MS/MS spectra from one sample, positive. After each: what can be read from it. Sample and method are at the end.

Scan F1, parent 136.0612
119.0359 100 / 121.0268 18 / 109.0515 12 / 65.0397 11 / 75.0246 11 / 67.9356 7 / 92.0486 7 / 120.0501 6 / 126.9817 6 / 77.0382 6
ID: Ion formula C5H6N5+; adduct and structure open. A better scan would help confirm this. Retention time: 45 s.

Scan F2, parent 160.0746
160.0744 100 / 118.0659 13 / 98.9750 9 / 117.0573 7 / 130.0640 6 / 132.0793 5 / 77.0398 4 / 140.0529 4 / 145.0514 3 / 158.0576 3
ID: Best ion formula, uncertain: C10H10NO+. A better scan would help confirm this. Retention time: 144 s.

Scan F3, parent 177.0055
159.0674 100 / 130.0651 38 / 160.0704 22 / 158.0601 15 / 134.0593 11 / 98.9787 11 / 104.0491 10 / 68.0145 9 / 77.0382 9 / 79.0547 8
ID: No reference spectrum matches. No confident formula. Retention time: 145 s.

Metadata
Sample origin: Pseudomonas aeruginosa
Instrument: impact
Sample: setting: static 24-well plate, 37 C; porcine gastric mucin % w/v: 0.5; medium: SCFM3 artificial sputum medium; strain: PAO1; time: 72 h
Title: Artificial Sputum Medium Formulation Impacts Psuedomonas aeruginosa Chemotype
